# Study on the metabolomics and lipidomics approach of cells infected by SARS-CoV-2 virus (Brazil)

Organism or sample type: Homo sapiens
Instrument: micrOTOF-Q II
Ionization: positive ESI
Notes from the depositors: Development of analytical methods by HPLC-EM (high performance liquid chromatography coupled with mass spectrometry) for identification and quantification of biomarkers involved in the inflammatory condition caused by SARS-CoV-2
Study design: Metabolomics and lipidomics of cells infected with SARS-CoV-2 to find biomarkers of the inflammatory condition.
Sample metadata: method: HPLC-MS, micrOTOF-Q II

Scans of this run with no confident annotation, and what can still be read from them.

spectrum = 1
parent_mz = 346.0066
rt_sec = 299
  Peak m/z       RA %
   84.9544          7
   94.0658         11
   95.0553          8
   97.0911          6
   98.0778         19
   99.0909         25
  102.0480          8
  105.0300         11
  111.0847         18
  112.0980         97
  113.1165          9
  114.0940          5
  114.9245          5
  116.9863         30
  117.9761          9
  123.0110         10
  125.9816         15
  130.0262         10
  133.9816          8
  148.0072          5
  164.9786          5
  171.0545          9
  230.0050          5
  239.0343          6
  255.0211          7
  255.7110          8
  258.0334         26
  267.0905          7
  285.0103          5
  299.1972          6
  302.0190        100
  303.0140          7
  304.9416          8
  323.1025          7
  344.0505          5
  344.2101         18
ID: Neutral losses: CO2 to 302.0190. Low-mass fragments fit 99.0909 C5H11N2+, 94.0658 C6H8N+.

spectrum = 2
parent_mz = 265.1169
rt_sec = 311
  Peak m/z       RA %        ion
   91.0487         54 C2H7N2O2+
   92.0509          9
  101.0674          6
  102.0521          3
  129.0649         12 C5H9N2O2+
  130.0490        100 C5H8NO3+
  131.0501          9
  136.0752         11 C8H10NO+
  147.0743          7
ID: C13H17N2O4+; most likely C13H16N2O4 as [M+H]+. No structure assigned. Confidence 0.86.
Possible structures for C13H16N2O4 [M+H]+ (probability): Phenylacetylglutamine, NC(=O)CCC(NC(=O)Cc1ccccc1)C(=O)O 34%; something else 66%

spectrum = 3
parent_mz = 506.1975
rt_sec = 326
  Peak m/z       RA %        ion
  107.0445          2
  115.0520          7
  137.0614          5
  143.0512          5
  151.0773          6
  158.0678          2
  163.0682          2
  178.0866          4 C10H12NO2+
  267.0991          2
  282.1206          3
  283.1006          2
  313.1413         28 C19H21O4+
  314.1413          4 C11H24NO9+
  330.1694         77 C19H24NO4+
  331.1717         12
  354.1189         14 C16H20NO8+
  355.1266          2
  506.2003        100 C25H32NO10+ (precursor)
ID: C25H32NO10+; most likely C25H31NO10 as [M+H]+. No structure assigned. Class: Isoquinolines and derivatives. Confidence 0.89.

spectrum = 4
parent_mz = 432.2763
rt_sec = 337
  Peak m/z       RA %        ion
  133.0844         24 C6H13O3+ (piece *CCOCCOCCO)
  134.0862          3
  309.1949          3
  327.1991          8 C14H31O8+ (piece *OCCOCCOCCOCCOCCOCCOCCO)
  353.2233          3
  371.2303         11
  415.2526        100 C18H39O10+ (loss of NH3)
  416.2597         12
  417.2575          4
  432.2797          5 C18H42NO10+ (precursor)
ID: Likely Nonaethylene glycol, OCCOCCOCCOCCOCCOCCOCCOCCOCCO (C18H38O10, [M+NH4]+). Class: Organooxygen compounds. Confidence 0.84.
Possible structures for C18H38O10 [M+NH4]+ (probability): Nonaethylene glycol, OCCOCCOCCOCCOCCOCCOCCOCCOCCO 84%; something else 16%

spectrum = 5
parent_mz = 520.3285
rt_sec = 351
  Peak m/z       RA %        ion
  133.0850         19 C6H13O3+
  283.1796          3
  309.1900          4
  327.2031          4
  353.2158          4
  371.2292          3
  397.2414          4
  415.2490          6 C18H39O10+
  459.2817          8
  460.2842          4
  503.3054        100 C22H47O12+ (loss of NH3)
  504.3103         23
  505.3107          6
  520.3297         14 C22H50NO12+ (precursor)
ID: Ion formula probably C22H50NO12+. Another ion of the same compound would help confirm this. Confidence 0.88.

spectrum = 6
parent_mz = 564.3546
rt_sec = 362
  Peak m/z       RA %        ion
  103.0362         10
  133.0838         15
  265.1593          3
  283.1764          3
  309.1938          5
  327.1980          5 C14H31O8+ (piece *OCCOCCOCCOCCOCCOCCOCCO)
  353.2167          5
  371.2240          3
  397.2396          3
  415.2524          2
  441.2699          2
  459.2743          6 C20H43O11+ (piece *OCCOCCOCCOCCOCCOCCOCCOCCOCCOCCO)
  503.3067          8 C22H47O12+ (piece *OCCOCCOCCOCCOCCOCCOCCOCCOCCOCCOCCO)
  504.3013          2
  547.3320        100 C24H51O13+ (loss of NH3)
  548.3321         21
  549.3362          6
  564.3583         32 C24H54NO13+ (precursor)
ID: Likely dodecaethylene glycol, OCCOCCOCCOCCOCCOCCOCCOCCOCCOCCOCCOCCO (C24H50O13, [M+NH4]+). Class: Organooxygen compounds. Confidence 0.80.
Possible structures for C24H50O13 [M+NH4]+ (probability): dodecaethylene glycol, OCCOCCOCCOCCOCCOCCOCCOCCOCCOCCOCCOCCO 80%; something else 20%

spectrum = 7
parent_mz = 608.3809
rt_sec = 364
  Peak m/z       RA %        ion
  103.0375          3
  133.0833         10
  265.1607          2
  283.1782          2
  309.1891          7 C14H29O7+ (piece *CCOCCOCCOCCOCCOCCOCCO)
  327.2019          2
  353.2148          5
  371.2275          3
  397.2431          5
  415.2500          2
  441.2694          4
  485.3026          3
  503.3083          3
  547.3337          6 C24H51O13+ (piece *OCCOCCOCCOCCOCCOCCOCCOCCOCCOCCOCCOCCO)
  548.3242          3
  591.3566        100 C26H55O14+ (loss of NH3)
  592.3605         34
  593.3611          7
  608.3851         58 C26H58NO14+ (precursor)
ID: Likely HO-PEG13-OH, OCCOCCOCCOCCOCCOCCOCCOCCOCCOCCOCCOCCOCCO (C26H54O14, [M+NH4]+). Confidence 0.75.
Possible structures for C26H54O14 [M+NH4]+ (probability): HO-PEG13-OH, OCCOCCOCCOCCOCCOCCOCCOCCOCCOCCOCCOCCOCCO 75%; something else 25%

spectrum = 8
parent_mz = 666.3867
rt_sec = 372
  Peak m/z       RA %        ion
  103.0367         29
  133.0831          4
  279.1437          4 C12H23O7+
  309.1927          3
  323.1700          4 C14H27O8+
  353.2205          3
  367.1979          4
  397.2431          3
  411.2191          2
  441.2667          1
  455.2490          2
  561.3119          1
  603.3524          3 C27H55O14+ (loss of CH5NO2)
  605.3353          2
  631.3566          2
  649.3629         67 C28H57O16+ (loss of NH3)
  650.3666         21
  651.3686          5
  666.3895        100
ID: Ion formula probably C28H60NO16+. Confidence 0.53.

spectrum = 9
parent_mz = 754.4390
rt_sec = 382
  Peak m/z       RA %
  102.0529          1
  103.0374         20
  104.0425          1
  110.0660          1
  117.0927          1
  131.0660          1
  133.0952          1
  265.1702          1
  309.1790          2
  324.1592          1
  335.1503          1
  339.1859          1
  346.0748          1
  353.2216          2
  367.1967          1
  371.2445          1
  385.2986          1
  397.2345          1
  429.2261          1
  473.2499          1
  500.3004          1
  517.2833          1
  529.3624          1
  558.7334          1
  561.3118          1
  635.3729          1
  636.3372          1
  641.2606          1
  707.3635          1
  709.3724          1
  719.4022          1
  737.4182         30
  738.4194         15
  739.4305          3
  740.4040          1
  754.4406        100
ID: Neutral losses: NH3 to 737.4182. Low-mass fragments fit 103.0374 C4H7O3+.

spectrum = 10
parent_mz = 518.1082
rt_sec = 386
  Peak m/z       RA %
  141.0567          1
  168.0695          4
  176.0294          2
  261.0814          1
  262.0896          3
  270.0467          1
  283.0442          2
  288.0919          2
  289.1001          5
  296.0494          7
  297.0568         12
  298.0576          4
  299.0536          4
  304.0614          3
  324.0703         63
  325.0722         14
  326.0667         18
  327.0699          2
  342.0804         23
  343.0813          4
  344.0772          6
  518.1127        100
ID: Composition C24H22ClFN3O7+; not identified further.

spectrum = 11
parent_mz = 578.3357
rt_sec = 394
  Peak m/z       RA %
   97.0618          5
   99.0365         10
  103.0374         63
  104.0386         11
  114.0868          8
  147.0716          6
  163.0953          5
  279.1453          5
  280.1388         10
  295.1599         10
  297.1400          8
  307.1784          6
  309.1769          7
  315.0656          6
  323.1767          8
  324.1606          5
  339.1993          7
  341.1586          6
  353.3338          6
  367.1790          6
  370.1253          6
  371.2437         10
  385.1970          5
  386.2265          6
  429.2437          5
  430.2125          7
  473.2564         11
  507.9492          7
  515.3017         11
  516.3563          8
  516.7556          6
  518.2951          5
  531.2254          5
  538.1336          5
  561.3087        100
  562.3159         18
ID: Neutral losses: NH3 to 561.3087. Low-mass fragments fit 103.0374 C4H7O3+.

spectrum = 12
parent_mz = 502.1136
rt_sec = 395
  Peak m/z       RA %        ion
  103.0370         15
  285.0588          4 C16H11ClFN2+
  290.1057          7
  291.1149         32
  292.1244          4
  309.0556          5
  326.0855        100
  327.0868         18
  328.0821         28
  329.0840          3
  441.2285          3
  487.2386          3
  502.1166         71 C24H22ClFN3O6+ (precursor)
ID: Tentatively Cc1n2c(c[n+]1C1OC(C(=O)[O-])C(O)C(O)C1O)CN=C(c1ccccc1F)c1cc(Cl)ccc1-2 (C24H21ClFN3O6, [M+H]+). Confidence 0.68.
Possible structures for C24H21ClFN3O6 [M+H]+ (probability): Cc1n2c(c[n+]1C1OC(C(=O)[O-])C(O)C(O)C1O)CN=C(c1ccccc1F)c1cc(Cl)ccc1-2 68%; something else 32%

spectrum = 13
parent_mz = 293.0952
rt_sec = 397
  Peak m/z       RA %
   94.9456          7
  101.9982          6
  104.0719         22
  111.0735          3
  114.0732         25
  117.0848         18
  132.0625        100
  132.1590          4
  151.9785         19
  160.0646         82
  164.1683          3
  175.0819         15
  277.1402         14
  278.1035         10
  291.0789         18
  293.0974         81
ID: Composition C10H17N2O8+; not identified further.

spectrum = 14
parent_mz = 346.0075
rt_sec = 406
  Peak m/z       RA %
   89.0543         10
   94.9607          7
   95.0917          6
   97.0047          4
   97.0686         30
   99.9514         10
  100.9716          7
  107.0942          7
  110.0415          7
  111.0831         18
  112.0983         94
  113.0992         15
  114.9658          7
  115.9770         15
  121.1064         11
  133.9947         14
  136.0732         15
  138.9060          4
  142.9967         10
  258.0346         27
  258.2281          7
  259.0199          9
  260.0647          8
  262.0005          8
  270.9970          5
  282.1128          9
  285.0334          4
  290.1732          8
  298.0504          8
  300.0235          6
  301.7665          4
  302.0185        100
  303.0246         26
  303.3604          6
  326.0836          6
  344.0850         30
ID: Neutral losses: CO2 to 302.0185. Low-mass fragments fit 142.9967 C5H3O5+.

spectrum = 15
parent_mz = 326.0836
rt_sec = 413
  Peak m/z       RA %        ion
  102.0441          2
  103.0388          2
  121.0410          1
  128.0459          1
  129.0550          3
  183.0626          1
  249.0804          2 C16H10FN2+ (loss of C2H4ClN)
  250.0901          1
  255.0654          1 C15H12ClN2+ (loss of C3H2FN)
  257.0347          1
  258.0479          1 C15H10ClFN+ (loss of C3H4N2)
  265.0511          1 C16H10ClN2+ (loss of C2H4FN)
  270.0976          1
  273.0743          1
  283.0447          1
  284.0556          1
  285.0616          2
  287.0538          1
  289.0514          3
  290.1078          3 C18H13FN3+ (loss of HCl)
  291.1146         13 C18H14FN3+•
  292.1188          2
  307.0463          1
  309.0546          1
  311.0619          1
  326.0855        100 C18H14ClFN3+ (precursor)
ID: Tentatively Midazolam, Cc1ncc2n1-c1ccc(Cl)cc1C(c1ccccc1F)=NC2 (C18H13ClFN3, [M+H]+). Confidence 0.61.
Possible structures for C18H13ClFN3 [M+H]+ (probability): Midazolam, Cc1ncc2n1-c1ccc(Cl)cc1C(c1ccccc1F)=NC2 61%; Cc1cc2n(n1)-c1ccc(Cl)cc1C(c1ccccc1F)=NC2 (in silico) 4%; something else 35%

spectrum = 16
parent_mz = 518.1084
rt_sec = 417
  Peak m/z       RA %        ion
  113.0187          2
  261.0723          4
  262.0808          3
  277.0513          2
  278.0464          2
  283.0336          3
  289.1002          6
  290.1069          2
  296.0541          7
  297.0529         10
  298.0482          3
  299.0524          2
  304.0522          4
  308.0379          2
  324.0698         68
  325.0689         13
  326.0658         11
  327.0625          4
  342.0791         18 C18H14ClFN3O+
  343.0779          8 C18H15O7+
  344.0782         10
  346.0054          1
  352.6863          1
  503.3016          2
  518.1093        100 C24H22ClFN3O7+ (precursor)
ID: [M+H]+ of C24H21ClFN3O7; a weak lead is 1-hydroxymidazolam beta-glucuronide, O=C(O)C1OC(OCc2ncc3n2-c2ccc(Cl)cc2C(c2ccccc2F)=NC3)C(O)C(O)C1O or something close to it. Class: Benzodiazepines. Confidence 0.63.
Possible structures for C24H21ClFN3O7 [M+H]+ (probability): 1-hydroxymidazolam beta-glucuronide, O=C(O)C1OC(OCc2ncc3n2-c2ccc(Cl)cc2C(c2ccccc2F)=NC3)C(O)C(O)C1O 63%; 4-hydroxymidazolam beta-glucuronide, Cc1ncc2n1-c1ccc(Cl)cc1C(c1ccccc1F)=NC2OC1OC(C(=O)O)C(O)C(O)C1O 5%; something else 32%
